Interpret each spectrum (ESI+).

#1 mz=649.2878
strong (>30%): 339.0979 [C18H15N2O5+] 372.1320 [C19H20N2O6+•] 389.1344 [C19H21N2O7+]
medium (5-30%): 295.1080 [C17H15N2O3+] 340.1039 341.1133 [C18H17N2O5+] 357.1085 [C18H17N2O6+] 371.1238 [C19H19N2O6+] 599.2503 [C33H35N4O7+ loss of CH6O2] 631.2743 [C34H39N4O8+ loss of H2O]
weak (<5%): 122.0600 138.0916 [C8H12NO+] 321.0861 [C18H13N2O4+] 322.0955 344.1392 373.1383 581.2427 603.2789
Call: Ion formula probably C34H41N4O9+. RT 5.6 min.

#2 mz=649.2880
strong (>30%): 339.0978 [C18H15N2O5+] 372.1319 [C19H20N2O6+•] 389.1345 [C19H21N2O7+]
medium (5-30%): 295.1078 [C17H15N2O3+] 340.1062 341.1132 [C18H17N2O5+] 357.1084 [C18H17N2O6+] 371.1240 [C19H19N2O6+] 599.2510 [C33H35N4O7+ loss of CH6O2] 631.2775 [C34H39N4O8+ loss of H2O]
weak (<5%): 122.0603 138.0913 [C8H12NO+] 321.0882 322.0952 373.1389 581.2387 603.2788
Call: Ion formula probably C34H41N4O9+. RT 5.6 min.

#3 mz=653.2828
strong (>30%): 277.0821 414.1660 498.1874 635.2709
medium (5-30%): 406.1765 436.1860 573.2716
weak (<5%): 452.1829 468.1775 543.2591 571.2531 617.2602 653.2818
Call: Ion formula probably C32H45O14+. This scan alone may not settle the call. Much of the strong signal is not assigned to this ion. RT 5.6 min.

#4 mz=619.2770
strong (>30%): 426.2024 [C23H28N3O5+] 456.2129 [C24H30N3O6+] 619.2756 [C33H39N4O8+ (precursor)]
medium (5-30%): 235.1080 [C12H15N2O3+] 382.2129 [C22H28N3O3+] 398.1717 [C21H24N3O5+] 408.1924 [C23H26N3O4+] 452.1823 [C24H26N3O6+] 482.1927 [C25H28N3O7+] 589.2651 [C32H37N4O7+ loss of CH2O]
weak (<5%): 68.9623 69.9446 82.9095 388.1052 428.5002 571.2515
Call: Ion C33H39N4O8+, likely [M+H]+ of C33H38N4O8; structure open. This scan alone may not settle the call. RT 5.7 min.

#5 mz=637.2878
strong (>30%): 305.1133 [C15H17N2O5+] 398.1710 [C21H24N3O5+] 468.1764 [C24H26N3O7+]
medium (5-30%): 164.0710 [C9H10NO2+] 261.0873 [C13H13N2O4+] 287.1024 [C15H15N2O4+] 329.1142 [C17H17N2O5+] 331.0936 [C16H15N2O6+] 380.1605 [C21H22N3O4+] 404.1600 [C23H22N3O4+] 422.1720 [C23H24N3O5+] 426.2039 [C23H28N3O5+] 436.1877 [C24H26N3O5+] 444.2134 [C23H30N3O6+] 450.1641 [C21H26N2O9+•] 452.1827 [C24H26N3O6+] 482.1929 [C25H28N3O7+] 500.1910 589.2675 [C32H37N4O7+ loss of CH4O2] 607.2758 [C32H39N4O8+ loss of CH2O] 619.2762 [C33H39N4O8+ loss of H2O] 637.2837 [C33H41N4O9+ (precursor)]
Call: Ion formula probably C33H41N4O9+. Another ion of the same compound would help confirm this. RT 5.7 min.

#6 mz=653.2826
strong (>30%): 277.0823 414.1661 [C23H26O7+•] 498.1872 635.2715 [C32H43O13+ loss of H2O]
medium (5-30%): 406.1753 436.1870 573.2732 [C31H41O10+ loss of CH4O4] 617.2626 [C32H41O12+ loss of 2 H2O]
weak (<5%): 240.1230 481.4661 543.2637 582.7203
Call: Ion formula probably C32H45O14+. This scan alone may not settle the call. RT 5.7 min.

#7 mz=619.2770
strong (>30%): 426.2029 [C23H28N3O5+] 456.2134 [C24H30N3O6+] 589.2692 [C32H37N4O7+ loss of CH2O] 619.2761 [C33H39N4O8+ (precursor)]
medium (5-30%): 329.1137 [C17H17N2O5+] 382.2124 [C22H28N3O3+] 408.1917 [C23H26N3O4+] 452.1823 [C24H26N3O6+] 456.2740 482.1923 [C25H28N3O7+] 571.2588 [C32H35N4O6+ loss of CH4O2]
weak (<5%): 82.9219 107.0461 [C2H7N2O3+] 235.1085 [C12H15N2O3+] 253.0428 [C5H9N4O8+] 471.7839
Call: Ion C33H39N4O8+, likely [M+H]+ of C33H38N4O8; structure open. This scan alone may not settle the call. RT 5.7 min.

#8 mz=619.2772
strong (>30%): 426.2030 [C23H28N3O5+] 456.2135 [C24H30N3O6+] 619.2750 [C33H39N4O8+ (precursor)]
medium (5-30%): 329.1126 [C17H17N2O5+] 382.2133 [C22H28N3O3+] 452.1803 [C24H26N3O6+] 482.1914 [C25H28N3O7+] 589.2692 [C32H37N4O7+ loss of CH2O]
weak (<5%): 52.9884 55.9617 56.0721 82.9663 131.1020 139.1833 147.1010 317.1134 [C16H17N2O5+] 322.3210 420.3429
Call: Ion C33H39N4O8+, likely [M+H]+ of C33H38N4O8; structure open. This scan alone may not settle the call. RT 5.7 min.

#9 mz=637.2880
strong (>30%): 398.1715 [C21H24N3O5+] 450.1667 [C24H24N3O6+] 468.1774 [C24H26N3O7+] 482.1932 [C25H28N3O7+]
medium (5-30%): 261.0869 [C13H13N2O4+] 271.0060 305.1145 [C15H17N2O5+] 331.0940 [C16H15N2O6+] 380.1609 [C21H22N3O4+] 404.1608 [C23H22N3O4+] 422.1726 [C23H24N3O5+] 432.1551 [C24H22N3O5+] 589.2639 [C32H37N4O7+ loss of CH4O2] 619.2760 [C33H39N4O8+ loss of H2O] 637.2834 [C33H41N4O9+ (precursor)]
weak (<5%): 69.0423 176.9406
Call: Ion formula probably C33H41N4O9+. This scan alone may not settle the call. RT 5.7 min.

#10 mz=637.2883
strong (>30%): 261.0874 [C13H13N2O4+] 331.0925 [C16H15N2O6+] 398.1709 [C21H24N3O5+] 468.1771 [C24H26N3O7+] 482.1931 [C25H28N3O7+] 619.2760 [C33H39N4O8+ loss of H2O]
medium (5-30%): 380.1622 [C21H22N3O4+] 422.1721 [C23H24N3O5+] 436.1892 438.2046 450.1658 [C24H24N3O6+]
weak (<5%): 82.9227 329.1155 [C17H17N2O5+] 333.6836 398.2215 404.1619 [C23H22N3O4+] 432.1590 452.1815 [C24H26N3O6+] 536.0448 619.1757 637.2824 [C33H41N4O9+ (precursor)]
Call: Ion formula probably C33H41N4O9+. Class: Tetrapyrroles and derivatives. RT 5.7 min.

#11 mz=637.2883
strong (>30%): 261.0870 [C13H13N2O4+] 331.0930 [C16H15N2O6+] 398.1714 [C21H24N3O5+] 468.1769 [C24H26N3O7+] 482.1926 [C25H28N3O7+] 619.2766 [C33H39N4O8+ loss of H2O]
medium (5-30%): 329.1136 [C17H17N2O5+] 333.6542 422.1698 436.1875 [C24H26N3O5+] 450.1673 [C24H24N3O6+] 452.1834 [C24H26N3O6+]
weak (<5%): 265.1917 [C15H25N2O2+] 271.0161 350.2931 380.1599 404.1635 407.3299 432.1559 472.8758 546.9724 589.2666 [C32H37N4O7+ loss of CH4O2]
Call: Ion formula probably C33H41N4O9+. RT 5.7 min.

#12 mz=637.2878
strong (>30%): 331.0928 [C16H15N2O6+] 398.1709 [C21H24N3O5+] 468.1773 [C24H26N3O7+] 482.1918 [C25H28N3O7+] 619.2733
medium (5-30%): 55.9517 83.0594 97.9298 214.9760 248.8560 261.0879 [C13H13N2O4+] 305.1147 [C15H17N2O5+] 380.1605 [C21H22N3O4+] 432.1546 [C24H22N3O5+] 436.1891 450.1661 [C24H24N3O6+] 601.4536 637.2816 [C33H41N4O9+ (precursor)]
Call: Ion formula probably C33H41N4O9+. Class: Tetrapyrroles and derivatives. RT 5.7 min.

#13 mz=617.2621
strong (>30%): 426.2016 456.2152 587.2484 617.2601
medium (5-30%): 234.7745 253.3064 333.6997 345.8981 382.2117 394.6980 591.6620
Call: Ion formula C32H41O12+; adduct and structure open. This scan alone may not settle the call. RT 5.8 min.

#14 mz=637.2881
strong (>30%): 398.1711 [C21H24N3O5+] 468.1775 [C24H26N3O7+] 482.1910 [C25H28N3O7+] 619.2714
medium (5-30%): 82.8997 89.0000 148.9726 [C3HO7+] 156.1911 261.0876 [C13H13N2O4+] 373.2465 380.1612 [C21H22N3O4+] 380.3485 420.7520 422.1731 [C23H24N3O5+] 432.1593 436.1869 [C24H26N3O5+] 450.1683 535.1038 547.1035 589.2661 [C32H37N4O7+ loss of CH4O2]
weak (<5%): 52.9406
Call: Ion formula probably C33H41N4O9+. Class: Tetrapyrroles and derivatives. RT 5.8 min.

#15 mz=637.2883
strong (>30%): 398.1717 [C21H24N3O5+] 468.1772 [C24H26N3O7+] 482.1916 [C25H28N3O7+] 619.2749 [C33H39N4O8+ loss of H2O]
medium (5-30%): 123.0541 205.9331 261.0866 [C13H13N2O4+] 331.0938 [C16H15N2O6+] 380.1617 [C21H22N3O4+] 387.6932 404.1620 [C23H22N3O4+] 422.1701 [C23H24N3O5+] 436.1879 [C24H26N3O5+] 450.1656 [C24H24N3O6+] 453.6561 589.2681 [C32H37N4O7+ loss of CH4O2]
Call: Ion formula probably C33H41N4O9+. Class: Tetrapyrroles and derivatives. RT 5.8 min.

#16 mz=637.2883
strong (>30%): 398.1718 [C21H24N3O5+] 468.1772 [C24H26N3O7+] 482.1933 [C25H28N3O7+] 619.2759 [C33H39N4O8+ loss of H2O]
medium (5-30%): 64.9547 82.9056 124.0356 129.9134 213.1216 261.0871 [C13H13N2O4+] 293.2133 329.1146 [C17H17N2O5+] 331.0931 [C16H15N2O6+] 333.6688 343.0476 380.1604 [C21H22N3O4+] 422.1707 [C23H24N3O5+] 432.1552 [C24H22N3O5+] 436.1878 [C24H26N3O5+] 438.2008 450.1668 [C24H24N3O6+] 551.0201
Call: Ion formula probably C33H41N4O9+. Class: Tetrapyrroles and derivatives. RT 5.8 min.

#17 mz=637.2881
strong (>30%): 398.1716 [C21H24N3O5+] 468.1773 [C24H26N3O7+] 482.1928 [C25H28N3O7+] 619.2775 [C33H39N4O8+ loss of H2O]
medium (5-30%): 261.0876 [C13H13N2O4+] 331.0925 [C16H15N2O6+] 436.1873 [C24H26N3O5+] 450.1671 [C24H24N3O6+]
weak (<5%): 380.1619 404.1596 406.1791 422.1697 438.2016 573.2722
Call: Ion formula probably C33H41N4O9+. Class: Tetrapyrroles and derivatives. RT 5.8 min.

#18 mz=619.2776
strong (>30%): 482.1931 [C25H28N3O7+] 619.2754 [C33H39N4O8+ (precursor)]
medium (5-30%): 406.1763 [C23H24N3O4+] 436.1881 [C24H26N3O5+]
weak (<5%): 85.0673 129.1047 207.9423 301.7663 333.6812 408.1891 442.9499 452.1853 464.1842
Call: Ion C33H39N4O8+, likely [M+H]+ of C33H38N4O8; structure open. This scan alone may not settle the call. RT 5.8 min.

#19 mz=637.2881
strong (>30%): 482.1927 [C25H28N3O7+] 619.2766 [C33H39N4O8+ loss of H2O]
medium (5-30%): 261.0871 [C13H13N2O4+] 331.0926 [C16H15N2O6+] 398.1710 [C21H24N3O5+] 436.1873 [C24H26N3O5+] 468.1768 [C24H26N3O7+]
weak (<5%): 347.1227 422.1716 438.2022 450.1669 [C24H24N3O6+] 452.1818 470.2293 [C25H32N3O6+] 589.2661 591.2822 637.2845 [C33H41N4O9+ (precursor)]
Call: Ion formula probably C33H41N4O9+. Class: Tetrapyrroles and derivatives. RT 5.8 min.

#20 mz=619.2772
strong (>30%): 482.1926 [C25H28N3O7+] 619.2716 [C33H39N4O8+ (precursor)]
medium (5-30%): 82.9064 333.6974 406.1796 436.1869 [C24H26N3O5+] 438.2056 539.5084
weak (<5%): 134.1234 141.8768 161.9366 414.9873
Call: Ion C33H39N4O8+, likely [M+H]+ of C33H38N4O8; structure open. This scan alone may not settle the call. RT 5.8 min.

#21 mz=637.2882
strong (>30%): 398.1715 [C21H24N3O5+] 468.1766 [C24H26N3O7+] 482.1924 [C25H28N3O7+] 619.2772 [C33H39N4O8+ loss of H2O]
medium (5-30%): 82.9097 261.0876 [C13H13N2O4+] 329.1142 [C17H17N2O5+] 331.0923 [C16H15N2O6+] 380.1611 [C21H22N3O4+] 422.1726 [C23H24N3O5+] 432.1577 436.1864 [C24H26N3O5+] 438.2013 [C24H28N3O5+] 450.1656 [C24H24N3O6+] 470.2286 [C25H32N3O6+] 498.2278 [C31H32NO5+] 589.2696 [C32H37N4O7+ loss of CH4O2] 591.2831 [C32H39N4O7+ loss of CH2O2] 637.2856 [C33H41N4O9+ (precursor)]
weak (<5%): 157.1208 271.0028 631.9449
Call: Ion formula probably C33H41N4O9+. RT 5.8 min.

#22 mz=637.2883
strong (>30%): 398.1712 [C21H24N3O5+] 468.1769 [C24H26N3O7+]
medium (5-30%): 305.1144 [C15H17N2O5+] 380.1608 [C21H22N3O4+] 404.1640 422.1712 [C23H24N3O5+] 432.1549 [C24H22N3O5+] 450.1658 [C24H24N3O6+] 482.1948 589.2657 [C32H37N4O7+ loss of CH4O2] 601.2629 619.2753 [C33H39N4O8+ loss of H2O]
weak (<5%): 73.0924 75.9198 82.9108 206.0056 [C4H4N3O7+] 221.8636 261.0860 329.1133 [C17H17N2O5+] 406.3682 422.2268
Call: Ion formula probably C33H41N4O9+. This scan alone may not settle the call. RT 5.8 min.

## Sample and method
Organism or sample type: Juniperus horizontalis
MS platform: Orbitrap Fusion
Material: leaf
Setting: botanical garden, adult live plants
Data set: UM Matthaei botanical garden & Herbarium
Tags: Plant peptides
